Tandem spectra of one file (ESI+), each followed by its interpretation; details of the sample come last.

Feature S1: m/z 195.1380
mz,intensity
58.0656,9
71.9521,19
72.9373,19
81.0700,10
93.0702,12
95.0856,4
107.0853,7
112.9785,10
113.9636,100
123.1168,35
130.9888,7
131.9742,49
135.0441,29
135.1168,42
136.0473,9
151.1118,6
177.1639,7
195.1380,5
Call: Likely formula C12H18O2 ([M+H]+, ion C12H19O2+). Some main peaks are unassigned, so the spectrum may be mixed. RT 2.7 min.

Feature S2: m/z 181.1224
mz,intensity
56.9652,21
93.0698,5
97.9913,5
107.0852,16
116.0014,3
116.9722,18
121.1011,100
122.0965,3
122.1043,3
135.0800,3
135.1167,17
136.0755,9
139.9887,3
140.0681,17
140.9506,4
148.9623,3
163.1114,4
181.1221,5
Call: Likely formula C11H16O2 ([M+H]+, ion C11H17O2+). Confidence 0.82. RT 2.6 min.
Fragment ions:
93.0698 = C7H9+ (C4H8O2 lost)
107.0852 = C8H11+ (C3H6O2 lost)
121.1011 = C9H13+ (C2H4O2 lost)
135.1167 = C10H15+ (CH2O2 lost)
163.1114 = C11H15O+ (H2O lost)
181.1221 = C11H17O2+ precursor
Candidates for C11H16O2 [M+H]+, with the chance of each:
Dihydroactinidiolide, CC1(C)CCCC2(C)OC(=O)C=C12: 30%
5,6,7a-trimethyl-3,3a,4,7-tetrahydro-1-benzofuran-2-one, CC1=C(C)CC2(C)OC(=O)CC2C1: 8%
O=C1CC2CCCC3CCCC32O1: 5%
6,6,8-trimethyl-2-oxabicyclo[3.3.1]non-7-en-3-one, CC1=CC(C)(C)C2CC(=O)OC1C2: 4%
7-oxatricyclo[4.3.3.01,6]dodecan-8-one, O=C1CC23CCCCC2(CCC3)O1: 3%
other: 50%

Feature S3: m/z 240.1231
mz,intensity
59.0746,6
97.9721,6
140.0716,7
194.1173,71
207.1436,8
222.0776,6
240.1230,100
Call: Ion formula probably C12H18NO4+. Confidence 0.72. RT 2.3 min.
Fragment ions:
194.1173 = C11H16NO2+ (CH2O2 lost)
240.1230 = C12H18NO4+ precursor
Candidates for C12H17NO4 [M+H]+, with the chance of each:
CCC(C(=O)O)N1C(=O)C2CCCCC2C1=O: 9%
CC(C)C(C(=O)O)N1C(=O)C2CCCC2C1=O: 4%
other: 87%

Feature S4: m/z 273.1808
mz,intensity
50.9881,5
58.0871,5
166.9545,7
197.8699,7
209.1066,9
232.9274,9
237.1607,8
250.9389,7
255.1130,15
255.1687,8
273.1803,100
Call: Ion formula probably C13H25N2O4+. A better scan would help confirm this. RT 2.4 min.

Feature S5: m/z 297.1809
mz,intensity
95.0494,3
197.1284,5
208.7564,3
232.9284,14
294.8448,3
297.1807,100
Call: Likely inorganic or metal-containing ion. A better scan would help confirm this. Confidence 0.78. RT 2.4 min.

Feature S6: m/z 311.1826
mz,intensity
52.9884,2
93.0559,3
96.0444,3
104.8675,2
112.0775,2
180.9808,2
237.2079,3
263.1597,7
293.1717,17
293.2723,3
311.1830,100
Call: Ion formula C15H28NaO5+; adduct and structure open. A better scan would help confirm this. RT 2.6 min.

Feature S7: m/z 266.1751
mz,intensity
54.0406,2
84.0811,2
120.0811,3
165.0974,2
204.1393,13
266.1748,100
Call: Ion formula probably C15H24NO3+. A better scan would help confirm this. RT 2.3 min.

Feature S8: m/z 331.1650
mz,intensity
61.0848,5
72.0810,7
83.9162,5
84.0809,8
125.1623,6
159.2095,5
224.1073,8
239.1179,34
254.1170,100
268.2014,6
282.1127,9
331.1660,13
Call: Ion formula probably C18H23N2O4+. Confidence 0.62. RT 2.4 min.
Fragment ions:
72.0810 = C4H10N+
84.0809 = C5H10N+
224.1073 = C15H14NO+ (C3H9NO3 lost)
239.1179 = C15H15N2O+ (C3H8O3 lost)
254.1170 = C16H16NO2+ (C2H7NO2 lost)
282.1127 = C17H16NO3+ (CH7NO lost)
331.1660 = C18H23N2O4+ precursor

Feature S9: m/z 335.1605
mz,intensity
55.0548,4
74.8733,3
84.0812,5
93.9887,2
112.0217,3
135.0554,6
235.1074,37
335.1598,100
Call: Ion formula probably C17H23N2O5+. A better scan would help confirm this. Confidence 0.73. RT 2.4 min.
Fragment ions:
55.0548 = C4H7+
84.0812 = C5H10N+
135.0554 = C7H7N2O+
235.1074 = C12H15N2O3+ (C5H8O2 lost)
335.1598 = C17H23N2O5+ precursor
Candidates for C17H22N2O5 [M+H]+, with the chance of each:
tert-butyl 2-(4-nitrobenzoyl)piperidine-1-carboxylate, CC(C)(C)OC(=O)N1CCCCC1C(=O)c1ccc([N+](=O)[O-])cc1: 15%
other: 85%

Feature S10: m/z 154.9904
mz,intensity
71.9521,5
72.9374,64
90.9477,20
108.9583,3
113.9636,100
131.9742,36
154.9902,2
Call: Likely inorganic or metal-containing ion. Confidence 0.80. RT 2.4 min.

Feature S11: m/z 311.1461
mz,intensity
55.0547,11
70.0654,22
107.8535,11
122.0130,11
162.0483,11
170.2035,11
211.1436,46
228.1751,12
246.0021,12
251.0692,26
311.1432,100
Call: Fragments with one fitting formula: 70.0654 C4H8N+, 55.0547 C4H7+. Often a marker: 70.0654 (proline immonium); isomers are possible. RT 2.4 min.

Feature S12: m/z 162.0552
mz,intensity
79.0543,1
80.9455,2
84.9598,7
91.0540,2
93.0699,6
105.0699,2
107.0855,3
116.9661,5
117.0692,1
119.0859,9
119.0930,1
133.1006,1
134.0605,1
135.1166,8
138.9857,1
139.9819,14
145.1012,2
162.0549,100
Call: Ion formula probably C9H8NO2+. A better scan would help confirm this. RT 2.8 min.

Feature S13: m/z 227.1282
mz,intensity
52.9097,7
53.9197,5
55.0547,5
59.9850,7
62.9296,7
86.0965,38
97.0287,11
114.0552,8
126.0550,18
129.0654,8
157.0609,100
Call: Fragments with one fitting formula: 157.0609 C6H9N2O3+, 97.0287 C5H5O2+, 86.0965 C5H12N+, 55.0547 C4H7+. Often a marker: 86.0965 (leucine or isoleucine immonium); isomers are possible. RT 2.7 min.

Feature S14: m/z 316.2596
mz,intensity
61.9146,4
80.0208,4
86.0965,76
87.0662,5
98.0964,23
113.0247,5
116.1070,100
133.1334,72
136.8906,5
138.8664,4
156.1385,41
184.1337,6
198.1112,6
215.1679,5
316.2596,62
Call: Candidate ion formulas, none certain: C16H34N3O3+ 0.69. Top candidate: [M+H]+ of C16H33N3O3. Assuming C16H34N3O3+: peaks explained: 184.1337 C10H18NO2+, 156.1385 C9H18NO+, 133.1334 C6H17N2O+, 116.1070 C6H14NO+, 98.0964 C6H12N+, 86.0965 C5H12N+. RT 2.3 min.

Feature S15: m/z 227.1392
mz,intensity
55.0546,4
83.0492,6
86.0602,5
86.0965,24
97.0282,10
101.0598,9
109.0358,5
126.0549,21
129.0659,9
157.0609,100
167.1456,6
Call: [M+H]+ of C11H18N2O3; best candidate, uncertain: pentobarbital, CCCC(C)C1(CC)C(=O)NC(=O)NC1=O. Confidence 0.61. RT 2.4 min.
Fragment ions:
83.0492 = C5H7O+ (C6H12N2O2 lost)
86.0602 = C4H8NO+ (C7H11NO2 lost)
86.0965 = C5H12N+ (C6H7NO3 lost)
97.0282 = C5H5O2+ (C6H14N2O lost)
101.0598 = C5H9O2+ (C6H10N2O lost)
126.0549 = C6H8NO2+ (C5H11NO lost)
129.0659 = C5H9N2O2+ (C6H10O lost)
157.0609 = C6H9N2O3+ (C5H10 lost)
Candidates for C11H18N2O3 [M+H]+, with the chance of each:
pentobarbital, CCCC(C)C1(CC)C(=O)NC(=O)NC1=O: 61%
Amobarbital, CCC1(CCC(C)C)C(=O)N=C(O)NC1=O: 14%
5-ethyl-5-pentan-3-yl-1,3-diazinane-2,4,6-trione, CCC(CC)C1(CC)C(=O)NC(=O)NC1=O: 8%
other: 17%

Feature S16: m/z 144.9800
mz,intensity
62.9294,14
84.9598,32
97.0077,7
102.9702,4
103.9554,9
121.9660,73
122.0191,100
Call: Likely inorganic or metal-containing ion. Confidence 0.80. RT 2.5 min.

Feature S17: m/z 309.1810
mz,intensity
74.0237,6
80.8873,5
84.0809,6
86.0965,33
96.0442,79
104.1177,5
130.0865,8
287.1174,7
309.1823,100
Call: Ion formula probably C16H25N2O4+. A better scan would help confirm this. Confidence 0.81. RT 2.7 min.
Fragment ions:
74.0237 = C2H4NO2+
84.0809 = C5H10N+
86.0965 = C5H12N+
96.0442 = C5H6NO+
130.0865 = C6H12NO2+ (C10H13NO2 lost)
309.1823 = C16H25N2O4+ precursor

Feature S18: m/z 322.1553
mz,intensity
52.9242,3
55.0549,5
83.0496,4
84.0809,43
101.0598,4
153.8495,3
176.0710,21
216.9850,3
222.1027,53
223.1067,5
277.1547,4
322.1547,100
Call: Candidate ion formulas, none certain: C19H20N3O2+ 0.58. Top candidate: [M+H]+ of C19H19N3O2. Assuming C19H20N3O2+: fragment formulas: 222.1027 C14H12N3+, 176.0710 C10H10NO2+, 101.0598 C5H9O2+, 84.0809 C5H10N+, 83.0496 C5H7O+, 55.0549 C4H7+. RT 2.6 min.

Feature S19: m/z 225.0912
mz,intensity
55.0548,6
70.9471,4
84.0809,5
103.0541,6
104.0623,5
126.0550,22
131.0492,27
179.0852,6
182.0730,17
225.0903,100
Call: Precursor loses CH2O2 to 179.0852. Fragments with one fitting formula: 103.0541 C8H7+, 84.0809 C5H10N+. Often a marker: 84.0809 (lysine or pipecolate immonium); isomers are possible. RT 2.5 min.

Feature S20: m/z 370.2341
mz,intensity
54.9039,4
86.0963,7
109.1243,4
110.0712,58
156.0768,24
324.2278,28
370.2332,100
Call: Ion formula probably C18H32N3O5+. Class: Carboxylic acids and derivatives. Confidence 0.84. RT 2.6 min.
Fragment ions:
86.0963 = C5H12N+
110.0712 = C5H8N3+
156.0768 = C6H10N3O2+
324.2278 = C17H30N3O3+ (CH2O2 lost)
370.2332 = C18H32N3O5+ precursor

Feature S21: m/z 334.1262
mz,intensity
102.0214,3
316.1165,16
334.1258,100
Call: Ion formula probably C15H21NNaO6+. A better scan would help confirm this. Confidence 0.80. RT 2.5 min.
Fragment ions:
316.1165 = C15H19NNaO5+ (H2O lost)
334.1258 = C15H21NNaO6+ precursor

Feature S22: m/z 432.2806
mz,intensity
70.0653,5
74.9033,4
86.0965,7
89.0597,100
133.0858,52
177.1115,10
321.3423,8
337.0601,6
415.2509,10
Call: [M+NH4]+ of C18H38O10, probably Nonaethylene glycol, OCCOCCOCCOCCOCCOCCOCCOCCOCCO. Class: Organooxygen compounds. Confidence 0.86. RT 2.6 min.
Fragment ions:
89.0597 = C4H9O2+ (piece *CCOCCO)
133.0858 = C6H13O3+ (piece *CCOCCOCCO)
177.1115 = C8H17O4+ (piece *CCOCCOCCOCCO)
Candidates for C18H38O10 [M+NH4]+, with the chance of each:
Nonaethylene glycol, OCCOCCOCCOCCOCCOCCOCCOCCOCCO: 86%
other: 14%

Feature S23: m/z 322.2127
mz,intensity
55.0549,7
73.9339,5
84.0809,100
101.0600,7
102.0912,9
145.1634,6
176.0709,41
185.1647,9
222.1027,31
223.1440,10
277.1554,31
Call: Precursor loses C2H7N to 277.1554. Fragments with one fitting formula: 102.0912 C5H12NO+, 101.0600 C5H9O2+, 84.0809 C5H10N+. Often a marker: 84.0809 (lysine or pipecolate immonium); isomers are possible. RT 2.7 min.

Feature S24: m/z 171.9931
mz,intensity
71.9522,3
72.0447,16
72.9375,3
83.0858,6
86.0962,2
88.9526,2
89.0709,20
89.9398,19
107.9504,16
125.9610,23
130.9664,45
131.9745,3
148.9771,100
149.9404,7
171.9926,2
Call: Likely inorganic or metal-containing ion. Confidence 0.80. RT 2.6 min.

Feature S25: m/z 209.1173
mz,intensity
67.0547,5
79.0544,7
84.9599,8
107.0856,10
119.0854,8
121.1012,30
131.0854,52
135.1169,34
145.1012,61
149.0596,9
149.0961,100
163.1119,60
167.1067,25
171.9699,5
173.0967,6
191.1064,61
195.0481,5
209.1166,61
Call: Tentatively 12-hydroxyjasmonic acid, O=C(O)CC1CCC(=O)C1CC=CCCO or a related isomer (C12H18O4, [M+H-H2O]+). Confidence 0.61. RT 2.7 min.
Fragment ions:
67.0547 = C5H7+ (C7H10O3 lost)
79.0544 = C6H7+ (C6H10O3 lost)
107.0856 = C8H11+ (C4H6O3 lost)
119.0854 = C9H11+ (C3H6O3 lost)
121.1012 = C9H13+ (C3H4O3 lost)
131.0854 = C10H11+ (C2H6O3 lost)
135.1169 = C10H15+ (C2H2O3 lost)
145.1012 = C11H13+ (CH2O2 + H2O lost)
149.0596 = C9H9O2+ (C3H8O lost)
149.0961 = C10H13O+ (C2H4O2 lost)
163.1119 = C11H15O+ (CH2O2 lost)
167.1067 = C10H15O2+ (C2H2O lost)
173.0967 = C12H13O+ (2 H2O lost)
191.1064 = C12H15O2+ (H2O lost)
209.1166 = C12H17O3+ precursor
Candidates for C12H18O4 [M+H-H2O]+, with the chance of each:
12-hydroxyjasmonic acid, O=C(O)CC1CCC(=O)C1CC=CCCO: 22%
4'-hydroxyjasmonic acid, CC(O)C=CCC1C(=O)CCC1CC(=O)O: 6%
other: 72%

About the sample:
Organism or sample type: Rattus
Acquired on: Q Exactive
Preparation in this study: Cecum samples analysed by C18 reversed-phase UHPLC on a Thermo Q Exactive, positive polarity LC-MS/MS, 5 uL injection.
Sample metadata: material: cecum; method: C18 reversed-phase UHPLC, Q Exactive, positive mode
Dataset: SEED - Rat Cecum
Tags: SEED, CMI, rat, cecum
